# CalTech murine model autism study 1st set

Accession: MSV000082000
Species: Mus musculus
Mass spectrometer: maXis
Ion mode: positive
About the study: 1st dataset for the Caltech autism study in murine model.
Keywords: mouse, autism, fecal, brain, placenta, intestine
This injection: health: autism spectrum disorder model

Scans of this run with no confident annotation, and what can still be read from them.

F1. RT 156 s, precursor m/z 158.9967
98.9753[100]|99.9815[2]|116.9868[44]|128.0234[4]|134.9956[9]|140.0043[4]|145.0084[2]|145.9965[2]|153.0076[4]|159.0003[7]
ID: Likely inorganic or metal-containing ion. Confidence 0.80.

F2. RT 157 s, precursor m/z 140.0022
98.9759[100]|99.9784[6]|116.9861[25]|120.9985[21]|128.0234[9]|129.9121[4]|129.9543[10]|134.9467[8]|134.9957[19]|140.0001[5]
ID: Likely inorganic or metal-containing ion. Confidence 0.80.

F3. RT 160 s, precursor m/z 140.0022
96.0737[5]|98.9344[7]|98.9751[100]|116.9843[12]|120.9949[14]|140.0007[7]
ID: Tentative composition C2H6NO4S+. A better scan would help confirm this. Confidence 0.55.

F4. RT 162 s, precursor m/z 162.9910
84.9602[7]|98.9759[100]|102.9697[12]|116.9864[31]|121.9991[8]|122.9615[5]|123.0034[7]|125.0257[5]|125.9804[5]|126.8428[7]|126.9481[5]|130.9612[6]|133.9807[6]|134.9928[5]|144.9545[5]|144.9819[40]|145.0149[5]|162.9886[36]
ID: Likely inorganic or metal-containing ion. Confidence 0.80.

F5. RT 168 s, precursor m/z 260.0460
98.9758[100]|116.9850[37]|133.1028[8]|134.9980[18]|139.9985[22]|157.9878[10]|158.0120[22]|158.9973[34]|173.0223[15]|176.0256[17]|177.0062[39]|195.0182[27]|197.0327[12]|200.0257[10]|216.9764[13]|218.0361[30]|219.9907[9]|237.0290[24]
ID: Probably not a sample metabolite as such: calcium adduct ion, CaC8H14NO6+. A better scan would help confirm this. Confidence 0.93.

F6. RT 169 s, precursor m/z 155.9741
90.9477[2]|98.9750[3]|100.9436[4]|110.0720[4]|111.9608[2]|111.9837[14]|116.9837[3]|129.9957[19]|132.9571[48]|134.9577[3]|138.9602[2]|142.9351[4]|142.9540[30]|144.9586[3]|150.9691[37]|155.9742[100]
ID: Likely inorganic or metal-containing ion. Confidence 0.80.

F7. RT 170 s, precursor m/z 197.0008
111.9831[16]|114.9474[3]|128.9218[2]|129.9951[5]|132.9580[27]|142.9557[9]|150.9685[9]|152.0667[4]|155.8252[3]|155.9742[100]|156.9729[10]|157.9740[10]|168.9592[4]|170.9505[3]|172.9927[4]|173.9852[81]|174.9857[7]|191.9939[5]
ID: Likely inorganic or metal-containing ion. Confidence 0.80.

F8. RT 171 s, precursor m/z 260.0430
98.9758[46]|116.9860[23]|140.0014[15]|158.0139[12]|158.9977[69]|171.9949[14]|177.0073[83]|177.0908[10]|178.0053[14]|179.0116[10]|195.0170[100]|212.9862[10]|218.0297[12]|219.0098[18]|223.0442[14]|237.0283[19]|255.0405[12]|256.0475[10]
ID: Probably not a sample metabolite as such: calcium adduct ion, CaC8H14NO6+. Confidence 0.95.

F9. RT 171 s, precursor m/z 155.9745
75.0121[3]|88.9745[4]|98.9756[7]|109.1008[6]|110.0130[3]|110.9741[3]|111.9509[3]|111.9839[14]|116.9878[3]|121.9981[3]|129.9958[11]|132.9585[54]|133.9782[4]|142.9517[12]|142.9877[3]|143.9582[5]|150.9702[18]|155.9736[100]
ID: Likely inorganic or metal-containing ion. Confidence 0.80.

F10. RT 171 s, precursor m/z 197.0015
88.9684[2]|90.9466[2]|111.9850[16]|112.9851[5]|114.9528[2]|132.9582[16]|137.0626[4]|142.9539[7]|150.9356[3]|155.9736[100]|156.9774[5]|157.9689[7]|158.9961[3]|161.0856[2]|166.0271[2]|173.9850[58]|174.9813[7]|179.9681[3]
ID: Likely inorganic or metal-containing ion. Confidence 0.80.

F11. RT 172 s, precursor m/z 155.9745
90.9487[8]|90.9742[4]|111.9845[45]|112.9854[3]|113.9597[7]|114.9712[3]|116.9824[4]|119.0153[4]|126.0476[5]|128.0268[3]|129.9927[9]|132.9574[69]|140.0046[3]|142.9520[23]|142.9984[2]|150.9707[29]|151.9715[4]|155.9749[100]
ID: Likely inorganic or metal-containing ion. Confidence 0.80.

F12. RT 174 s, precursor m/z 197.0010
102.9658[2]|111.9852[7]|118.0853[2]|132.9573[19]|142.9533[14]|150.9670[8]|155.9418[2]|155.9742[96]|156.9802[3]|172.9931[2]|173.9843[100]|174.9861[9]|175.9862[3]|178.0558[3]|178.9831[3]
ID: Likely inorganic or metal-containing ion. Confidence 0.80.

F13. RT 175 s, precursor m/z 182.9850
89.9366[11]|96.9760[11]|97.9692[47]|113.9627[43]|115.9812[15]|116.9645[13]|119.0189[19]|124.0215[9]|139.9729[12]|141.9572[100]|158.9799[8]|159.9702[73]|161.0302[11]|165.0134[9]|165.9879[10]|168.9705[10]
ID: Likely inorganic or metal-containing ion. Confidence 0.80.

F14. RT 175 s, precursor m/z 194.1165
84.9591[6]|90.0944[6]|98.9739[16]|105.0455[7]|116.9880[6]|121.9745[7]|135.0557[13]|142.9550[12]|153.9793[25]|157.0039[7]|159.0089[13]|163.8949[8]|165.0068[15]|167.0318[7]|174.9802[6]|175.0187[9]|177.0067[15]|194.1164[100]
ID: Tentative composition C11H16NO2+. A better scan would help confirm this.

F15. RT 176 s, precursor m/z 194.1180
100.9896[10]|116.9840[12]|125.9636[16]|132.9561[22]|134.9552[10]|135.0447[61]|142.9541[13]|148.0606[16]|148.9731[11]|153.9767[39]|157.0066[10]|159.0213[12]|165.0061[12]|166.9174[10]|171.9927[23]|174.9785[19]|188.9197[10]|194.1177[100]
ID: Tentative composition C11H16NO2+. Some main peaks are unassigned, so the spectrum may be mixed.
